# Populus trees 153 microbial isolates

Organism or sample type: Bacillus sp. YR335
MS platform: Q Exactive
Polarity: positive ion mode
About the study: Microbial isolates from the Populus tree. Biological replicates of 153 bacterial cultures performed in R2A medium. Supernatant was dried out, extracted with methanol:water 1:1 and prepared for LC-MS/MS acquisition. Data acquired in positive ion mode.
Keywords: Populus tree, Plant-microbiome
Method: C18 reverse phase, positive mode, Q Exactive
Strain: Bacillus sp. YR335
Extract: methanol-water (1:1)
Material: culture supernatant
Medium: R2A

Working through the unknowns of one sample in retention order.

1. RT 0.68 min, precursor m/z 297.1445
{"ions": [[110.0715,21],[116.0708,15,"C5H10NO2+"],[120.0810,19],[129.1026,11,"C6H13N2O+"],[136.0761,11,"C8H10NO+"],[156.0771,15],[182.0453,16,"C8H8NO4+"],[183.0745,14],[209.1287,12,"C11H17N2O2+ loss of C3H4O3"],[227.0529,13],[236.0922,16,"C12H14NO4+ loss of C2H7NO"],[250.1080,58,"C13H16NO4+ loss of CH5NO"],[251.1112,16],[251.1397,13,"C13H19N2O3+ loss of CH2O2"],[255.0981,100,"C11H15N2O5+ loss of C3H6"],[263.1129,23],[279.1334,12,"C14H19N2O4+ loss of H2O"],[297.1447,73,"C14H21N2O5+ precursor"]]}
ID: Ion formula probably C14H21N2O5+. This ion alone may not settle the call. Estimated probability 0.78.

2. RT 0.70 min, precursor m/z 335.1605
{"ions": [[116.0708,3],[126.0916,100,"C7H12NO+"],[127.0948,4],[130.0501,2],[144.0658,3],[152.0709,4],[180.0658,3],[186.0764,2],[192.1022,30,"C11H14NO2+"],[193.1055,2],[198.0763,3],[200.0920,6,"C9H14NO4+"],[204.0870,2],[218.1028,3],[226.0714,3],[300.1083,6],[318.1190,4],[335.1606,16,"C17H23N2O5+ precursor"]]}
ID: Ion formula probably C17H23N2O5+. This ion alone may not settle the call. Estimated probability 0.58.

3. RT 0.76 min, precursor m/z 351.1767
{"ions": [[132.1021,6,"C6H14NO2+"],[140.0708,3],[140.1072,8,"C8H14NO+"],[142.0866,6,"C7H12NO2+"],[143.1181,8,"C7H15N2O+"],[158.0968,4,"C11H12N+"],[176.1073,72,"C11H14NO+"],[177.1105,4],[185.1288,8,"C9H17N2O2+"],[189.1236,13,"C8H17N2O3+"],[198.0763,3],[210.1129,3],[221.1289,9,"C12H17N2O2+"],[231.1344,10,"C10H19N2O4+"],[267.1344,100,"C13H19N2O4+ loss of CH8O4"],[268.1379,7],[297.1450,10,"C14H21N2O5+ loss of 3 H2O"],[315.1555,15,"C14H23N2O6+ loss of 2 H2O"]]}
ID: C14H27N2O8+; most likely C14H26N2O8 as [M+H]+. No structure assigned. This scan alone may not settle the call. Estimated probability 0.86.
